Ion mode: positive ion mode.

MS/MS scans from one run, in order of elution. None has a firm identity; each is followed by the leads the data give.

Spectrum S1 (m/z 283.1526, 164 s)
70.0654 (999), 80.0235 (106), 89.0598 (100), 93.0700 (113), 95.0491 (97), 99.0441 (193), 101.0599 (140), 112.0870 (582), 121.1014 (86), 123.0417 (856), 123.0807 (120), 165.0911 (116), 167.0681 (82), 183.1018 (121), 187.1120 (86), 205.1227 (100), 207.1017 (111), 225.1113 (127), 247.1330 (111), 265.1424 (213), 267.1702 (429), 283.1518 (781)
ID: Precursor loses H2O to 265.1424. By mass alone: 123.0807 C8H11O+, 112.0870 C5H10N3+, 101.0599 C5H9O2+, 99.0441 C5H7O2+, 95.0491 C6H7O+, 93.0700 C7H9+, 89.0598 C4H9O2+, 70.0654 C4H8N+. No formula scored well. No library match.

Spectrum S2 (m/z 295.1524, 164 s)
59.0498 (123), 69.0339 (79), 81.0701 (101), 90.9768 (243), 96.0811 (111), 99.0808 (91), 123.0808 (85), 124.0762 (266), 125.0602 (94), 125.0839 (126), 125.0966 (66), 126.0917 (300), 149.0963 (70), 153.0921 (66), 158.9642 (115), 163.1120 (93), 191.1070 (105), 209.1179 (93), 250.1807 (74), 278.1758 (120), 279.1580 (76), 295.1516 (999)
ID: Ion formula probably C14H24NaO5+. This ion alone may not settle the call.

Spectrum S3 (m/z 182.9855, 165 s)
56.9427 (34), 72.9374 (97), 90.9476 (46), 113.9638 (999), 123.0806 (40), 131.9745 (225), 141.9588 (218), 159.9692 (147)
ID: Reads as inorganic or metal-containing ion. Estimated probability 0.80.

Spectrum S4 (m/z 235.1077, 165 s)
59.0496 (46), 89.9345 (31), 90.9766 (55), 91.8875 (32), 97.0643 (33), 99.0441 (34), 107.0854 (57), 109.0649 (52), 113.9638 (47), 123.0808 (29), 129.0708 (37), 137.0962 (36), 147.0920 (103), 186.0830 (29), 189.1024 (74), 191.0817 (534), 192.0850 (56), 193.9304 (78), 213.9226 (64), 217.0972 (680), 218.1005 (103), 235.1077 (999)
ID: Precursor loses H2O to 217.0972, CH2O2 to 189.1024. Fragment formulas: 217.0972 C12H13N2O2+, 191.0817 C10H11N2O2+. [M+H]+ of C12H14N2O3; best candidate, uncertain: 4-(2-hydroxyethyl)-6,7-dimethyl-1H-quinoxaline-2,3-dione, Cc1cc2[nH]c(=O)c(=O)n(CCO)c2cc1C. Estimated probability 0.52.
Ranked candidates for C12H14N2O3 [M+H]+: 4-(2-hydroxyethyl)-6,7-dimethyl-1H-quinoxaline-2,3-dione, Cc1cc2[nH]c(=O)c(=O)n(CCO)c2cc1C, p=52%; other, p=48%

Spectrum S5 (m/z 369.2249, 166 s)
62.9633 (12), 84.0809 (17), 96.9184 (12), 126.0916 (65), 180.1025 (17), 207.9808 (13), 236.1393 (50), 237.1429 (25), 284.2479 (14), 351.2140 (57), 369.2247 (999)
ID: Precursor loses H2O to 351.2140. By mass alone: 126.0916 C7H12NO+, 84.0809 C5H10N+. No formula scored well. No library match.

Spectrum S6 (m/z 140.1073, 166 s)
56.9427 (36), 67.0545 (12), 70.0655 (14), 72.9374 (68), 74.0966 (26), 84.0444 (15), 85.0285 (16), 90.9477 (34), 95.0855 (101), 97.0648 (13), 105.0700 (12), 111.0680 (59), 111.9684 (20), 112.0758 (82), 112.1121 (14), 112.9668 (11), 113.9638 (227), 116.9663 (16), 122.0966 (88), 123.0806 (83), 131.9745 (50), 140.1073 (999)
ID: Precursor loses NH3 to 123.0806, H2O to 122.0966, C2H4 to 112.0758, CH3NO to 95.0855. Ion formula probably C8H14NO+. Estimated probability 0.64.

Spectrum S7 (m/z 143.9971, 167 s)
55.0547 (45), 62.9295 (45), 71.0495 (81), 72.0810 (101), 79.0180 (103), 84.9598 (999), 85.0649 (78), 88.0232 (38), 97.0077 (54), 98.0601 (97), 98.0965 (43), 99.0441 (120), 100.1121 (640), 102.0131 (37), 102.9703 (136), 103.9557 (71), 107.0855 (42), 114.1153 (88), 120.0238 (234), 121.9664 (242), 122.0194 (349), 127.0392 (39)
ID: By mass alone: 79.0180 C5H3O+. No formula scored well. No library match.

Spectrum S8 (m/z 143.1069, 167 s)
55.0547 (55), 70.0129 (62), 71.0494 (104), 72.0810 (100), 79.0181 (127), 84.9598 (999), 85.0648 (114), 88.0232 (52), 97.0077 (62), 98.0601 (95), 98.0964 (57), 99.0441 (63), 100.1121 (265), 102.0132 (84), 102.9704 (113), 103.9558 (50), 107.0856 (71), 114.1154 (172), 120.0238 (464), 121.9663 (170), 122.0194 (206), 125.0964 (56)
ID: Ion formula probably C8H15O2+. Much of the strong signal is not assigned to this ion.

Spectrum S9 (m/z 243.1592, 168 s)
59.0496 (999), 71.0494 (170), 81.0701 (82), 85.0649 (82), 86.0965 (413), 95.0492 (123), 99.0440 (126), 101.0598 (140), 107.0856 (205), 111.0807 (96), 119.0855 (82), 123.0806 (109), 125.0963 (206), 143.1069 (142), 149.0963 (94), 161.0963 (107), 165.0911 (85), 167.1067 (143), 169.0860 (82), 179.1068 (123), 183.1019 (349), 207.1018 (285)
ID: By mass alone: 143.1069 C8H15O2+, 125.0963 C8H13O+, 107.0856 C8H11+, 101.0598 C5H9O2+, 99.0440 C5H7O2+, 86.0965 C5H12N+, 71.0494 C4H7O+, 59.0496 C3H7O+. No formula scored well. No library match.

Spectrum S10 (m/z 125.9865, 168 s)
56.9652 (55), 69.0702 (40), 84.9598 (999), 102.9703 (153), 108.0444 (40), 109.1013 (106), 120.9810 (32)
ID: Likely calcium adduct ion: CaC3H4NO2+. Estimated probability 0.79.

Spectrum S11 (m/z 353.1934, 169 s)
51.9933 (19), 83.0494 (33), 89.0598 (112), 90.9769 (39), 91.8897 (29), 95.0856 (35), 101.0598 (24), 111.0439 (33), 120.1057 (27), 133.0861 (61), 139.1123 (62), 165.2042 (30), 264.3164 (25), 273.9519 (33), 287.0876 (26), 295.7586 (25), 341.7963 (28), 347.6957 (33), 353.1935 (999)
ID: By mass alone: 139.1123 C9H15O+, 133.0861 C6H13O3+, 111.0439 C6H7O2+, 101.0598 C5H9O2+, 95.0856 C7H11+, 89.0598 C4H9O2+, 83.0494 C5H7O+. No formula scored well. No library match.

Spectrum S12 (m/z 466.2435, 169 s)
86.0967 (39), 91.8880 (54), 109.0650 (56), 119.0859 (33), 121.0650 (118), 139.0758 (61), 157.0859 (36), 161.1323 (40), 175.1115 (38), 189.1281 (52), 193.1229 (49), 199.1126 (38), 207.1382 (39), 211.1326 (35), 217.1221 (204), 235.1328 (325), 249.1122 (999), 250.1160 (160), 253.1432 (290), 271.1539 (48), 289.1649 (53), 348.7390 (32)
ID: Ion formula probably C24H36NO8+. Estimated probability 0.77.

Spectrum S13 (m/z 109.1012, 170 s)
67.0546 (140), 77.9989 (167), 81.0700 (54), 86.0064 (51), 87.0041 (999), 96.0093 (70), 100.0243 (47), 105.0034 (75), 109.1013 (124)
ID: Precursor loses C3H6 to 67.0546. The ion is C8H13+. A better scan would help confirm this. Much of the strong signal is not assigned to this ion.

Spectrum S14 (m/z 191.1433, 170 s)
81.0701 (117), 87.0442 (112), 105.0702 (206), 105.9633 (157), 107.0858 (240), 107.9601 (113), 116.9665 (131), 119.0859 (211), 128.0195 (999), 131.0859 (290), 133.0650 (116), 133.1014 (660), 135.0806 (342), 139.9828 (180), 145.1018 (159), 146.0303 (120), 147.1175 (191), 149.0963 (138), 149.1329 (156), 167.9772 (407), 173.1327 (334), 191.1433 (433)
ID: Precursor loses H2O to 173.1327, C2H2O to 149.1329, C2H6O to 145.1018, C4H8 to 135.0806. The ion is C13H19O+. Estimated probability 0.99.

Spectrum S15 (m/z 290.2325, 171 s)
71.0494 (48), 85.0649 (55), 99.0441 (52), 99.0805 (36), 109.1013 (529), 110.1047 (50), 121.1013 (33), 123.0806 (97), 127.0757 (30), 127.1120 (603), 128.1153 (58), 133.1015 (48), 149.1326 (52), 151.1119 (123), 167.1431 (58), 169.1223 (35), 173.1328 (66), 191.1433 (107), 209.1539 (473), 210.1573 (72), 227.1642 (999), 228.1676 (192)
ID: C15H32NO4+; most likely C15H28O4 as [M+NH4]+. No structure assigned. Estimated probability 0.85.

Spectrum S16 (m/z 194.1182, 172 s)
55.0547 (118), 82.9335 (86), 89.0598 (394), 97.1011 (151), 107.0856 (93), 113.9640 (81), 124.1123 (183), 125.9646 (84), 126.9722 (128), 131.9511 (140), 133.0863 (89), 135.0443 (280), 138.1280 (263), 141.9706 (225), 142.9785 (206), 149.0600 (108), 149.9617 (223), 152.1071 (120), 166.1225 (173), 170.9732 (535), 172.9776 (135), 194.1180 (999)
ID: Precursor loses CO to 166.1225, C2H2O to 152.1071, C2H7N to 149.0600, C3H9N to 135.0443. Ion formula probably C11H16NO2+. A better scan would help confirm this. Estimated probability 0.89.

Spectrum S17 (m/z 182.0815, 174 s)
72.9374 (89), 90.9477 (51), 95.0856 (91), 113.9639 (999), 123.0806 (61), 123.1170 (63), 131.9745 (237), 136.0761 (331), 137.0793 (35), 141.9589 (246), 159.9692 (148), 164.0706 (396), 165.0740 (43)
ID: Precursor loses H2O to 164.0706, CH2O2 to 136.0761. Ion formula probably C9H12NO3+. Much of the strong signal is not assigned to this ion.

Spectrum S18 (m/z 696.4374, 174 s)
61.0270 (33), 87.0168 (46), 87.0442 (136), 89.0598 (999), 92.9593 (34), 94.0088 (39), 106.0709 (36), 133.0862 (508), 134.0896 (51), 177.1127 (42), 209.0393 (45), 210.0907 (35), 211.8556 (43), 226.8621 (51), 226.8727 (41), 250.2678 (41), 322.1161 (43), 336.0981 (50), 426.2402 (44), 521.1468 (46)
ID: Assigned ions: 133.0862 C6H13O3+, 89.0598 C4H9O2+. Likely HO-PEG15-OH, OCCOCCOCCOCCOCCOCCOCCOCCOCCOCCOCCOCCOCCOCCOCCO (C30H62O16, [M+NH4]+). Class: Organooxygen compounds. Estimated probability 0.85.
Ranked candidates for C30H62O16 [M+NH4]+: HO-PEG15-OH, OCCOCCOCCOCCOCCOCCOCCOCCOCCOCCOCCOCCOCCOCCOCCO, p=85%; other, p=15%

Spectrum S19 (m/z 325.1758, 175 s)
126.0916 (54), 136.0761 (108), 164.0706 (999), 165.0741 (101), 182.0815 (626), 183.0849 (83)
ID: Ion formula probably C16H25N2O5+. This ion alone may not settle the call. Estimated probability 0.86.

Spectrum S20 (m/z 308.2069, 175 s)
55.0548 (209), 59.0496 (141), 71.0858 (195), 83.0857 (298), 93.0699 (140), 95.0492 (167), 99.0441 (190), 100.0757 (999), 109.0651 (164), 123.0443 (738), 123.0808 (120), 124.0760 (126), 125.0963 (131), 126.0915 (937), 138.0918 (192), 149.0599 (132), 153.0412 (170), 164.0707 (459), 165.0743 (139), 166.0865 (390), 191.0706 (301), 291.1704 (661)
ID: Ion formula probably C14H30NO6+. A better scan would help confirm this. Estimated probability 0.78.

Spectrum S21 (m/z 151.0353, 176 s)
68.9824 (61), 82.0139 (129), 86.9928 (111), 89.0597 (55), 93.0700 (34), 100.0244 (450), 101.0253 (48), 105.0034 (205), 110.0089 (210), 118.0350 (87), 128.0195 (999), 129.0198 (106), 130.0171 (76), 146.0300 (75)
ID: Likely magnesium adduct ion: MgC5H7N2O2+. Estimated probability 0.79.

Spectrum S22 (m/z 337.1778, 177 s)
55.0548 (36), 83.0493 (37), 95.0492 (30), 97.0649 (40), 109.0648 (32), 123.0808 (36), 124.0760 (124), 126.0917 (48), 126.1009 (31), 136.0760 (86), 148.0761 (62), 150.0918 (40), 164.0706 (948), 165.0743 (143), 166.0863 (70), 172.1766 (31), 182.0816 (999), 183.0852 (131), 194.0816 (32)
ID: By mass alone: 136.0760 C8H10NO+, 124.0760 C7H10NO+. No formula scored well. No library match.
